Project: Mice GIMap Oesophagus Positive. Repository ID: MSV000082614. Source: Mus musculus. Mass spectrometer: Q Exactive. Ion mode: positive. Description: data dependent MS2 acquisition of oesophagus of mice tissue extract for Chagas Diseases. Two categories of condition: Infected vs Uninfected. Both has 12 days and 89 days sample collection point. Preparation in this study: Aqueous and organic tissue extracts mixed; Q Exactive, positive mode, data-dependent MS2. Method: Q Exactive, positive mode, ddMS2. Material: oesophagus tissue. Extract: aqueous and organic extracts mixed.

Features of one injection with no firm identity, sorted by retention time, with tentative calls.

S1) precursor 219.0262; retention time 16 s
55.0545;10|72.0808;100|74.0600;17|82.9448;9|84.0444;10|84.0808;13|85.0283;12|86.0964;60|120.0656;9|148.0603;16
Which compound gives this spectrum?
Fragments with one fitting formula: 85.0283 C4H5O2+, 84.0444 C4H6NO+, 74.0600 C3H8NO+.

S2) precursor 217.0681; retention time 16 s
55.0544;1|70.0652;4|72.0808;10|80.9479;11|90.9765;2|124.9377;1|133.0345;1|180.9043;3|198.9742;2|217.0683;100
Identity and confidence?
Reads as inorganic or metal-containing ion. A better scan would help confirm this.

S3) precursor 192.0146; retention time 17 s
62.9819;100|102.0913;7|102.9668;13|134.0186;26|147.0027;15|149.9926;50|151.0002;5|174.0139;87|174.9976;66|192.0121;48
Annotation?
No confident match or formula.

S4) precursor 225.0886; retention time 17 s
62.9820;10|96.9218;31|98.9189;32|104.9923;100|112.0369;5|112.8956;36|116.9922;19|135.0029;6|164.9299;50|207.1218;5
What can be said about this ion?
Ion formula probably C10H18KO3+. Another ion of the same compound would help confirm this. Some main peaks are unassigned, so the spectrum may be mixed.

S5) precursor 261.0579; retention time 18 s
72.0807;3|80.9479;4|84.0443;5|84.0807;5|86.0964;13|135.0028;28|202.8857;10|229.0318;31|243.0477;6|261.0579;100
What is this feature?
Mass differences fit H2O to 243.0477, CH4O to 229.0318. Fragments with one fitting formula: 84.0443 C4H6NO+. Often a marker: 84.0443 (glutamate or glutamine fragment); isomers are possible.

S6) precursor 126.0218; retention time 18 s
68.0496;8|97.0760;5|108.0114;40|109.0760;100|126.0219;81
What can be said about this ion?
Composition C2H8NO3S+; not identified further. A better scan would help confirm this.

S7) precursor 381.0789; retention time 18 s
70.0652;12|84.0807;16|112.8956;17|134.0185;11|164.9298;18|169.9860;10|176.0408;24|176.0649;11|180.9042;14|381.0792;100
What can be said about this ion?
Reads as inorganic or metal-containing ion. A better scan would help confirm this.

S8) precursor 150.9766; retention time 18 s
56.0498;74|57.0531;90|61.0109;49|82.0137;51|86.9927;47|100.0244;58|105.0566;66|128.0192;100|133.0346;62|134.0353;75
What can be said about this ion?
No annotation.

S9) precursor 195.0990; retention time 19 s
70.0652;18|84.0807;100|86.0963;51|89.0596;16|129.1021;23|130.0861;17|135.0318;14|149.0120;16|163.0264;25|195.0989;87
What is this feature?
Fragments with one fitting formula: 130.0861 C6H12NO2+, 129.1021 C6H13N2O+, 89.0596 C4H9O2+, 86.0963 C5H12N+, 84.0807 C5H10N+, 70.0652 C4H8N+. Often a marker: 89.0596 (polyethylene glycol unit), 84.0807 (lysine or pipecolate immonium), 70.0652 (proline immonium); isomers are possible.

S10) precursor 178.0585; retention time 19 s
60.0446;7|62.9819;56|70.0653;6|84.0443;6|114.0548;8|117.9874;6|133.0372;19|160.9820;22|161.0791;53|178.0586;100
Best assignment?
Composition C6H9N3NaO2+; not identified further.

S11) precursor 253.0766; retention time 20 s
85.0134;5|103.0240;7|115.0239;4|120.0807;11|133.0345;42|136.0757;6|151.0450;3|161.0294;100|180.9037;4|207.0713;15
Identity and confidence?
Mass differences fit CH2O2 to 207.0713. Fragments with one fitting formula: 136.0757 C8H10NO+, 120.0807 C8H10N+.

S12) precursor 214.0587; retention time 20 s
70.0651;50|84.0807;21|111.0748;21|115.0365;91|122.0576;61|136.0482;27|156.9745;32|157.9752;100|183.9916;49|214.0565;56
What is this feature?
Composition C6H13KN3O3+; not identified further. Another ion of the same compound would help confirm this.

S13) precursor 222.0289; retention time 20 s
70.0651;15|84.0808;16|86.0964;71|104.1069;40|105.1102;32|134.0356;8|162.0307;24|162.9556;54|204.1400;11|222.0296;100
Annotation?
Likely Phosphocholine, C[N+](C)(C)CCOP(=O)([O-])O (C5H14NO4P, [M+K]+).
Peak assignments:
- 70.0651: C4H8N+
- 84.0808: C5H10N+
- 86.0964: C5H12N+
- 104.1069: C5H14NO+ choline
- 162.9556: C2H5KO4P+
- 222.0296: C5H14KNO4P+ precursor
Structure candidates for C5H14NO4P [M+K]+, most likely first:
- Phosphocholine, C[N+](C)(C)CCOP(=O)([O-])O, p=0.76
- none of these, p=0.24

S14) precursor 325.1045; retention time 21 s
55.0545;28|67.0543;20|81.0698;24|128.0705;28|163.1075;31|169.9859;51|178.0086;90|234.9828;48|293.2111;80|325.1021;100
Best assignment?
Fragments with one fitting formula: 163.1075 C6H15N2O3+, 128.0705 C6H10NO2+, 81.0698 C6H9+, 67.0543 C5H7+, 55.0545 C4H7+.

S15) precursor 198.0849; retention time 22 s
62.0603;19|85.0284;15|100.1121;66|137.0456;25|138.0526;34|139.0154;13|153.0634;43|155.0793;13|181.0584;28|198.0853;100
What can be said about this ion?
Composition C6H13N3NaO3+; not identified further.
Peak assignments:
- 62.0603: C2H8NO+
- 85.0284: C4H5O2+
- 138.0526: C5H9NNaO2+
- 153.0634: C5H10N2NaO2+
- 155.0793: C5H12N2NaO2+
- 181.0584: C6H10N2NaO3+
- 198.0853: C6H13N3NaO3+ precursor
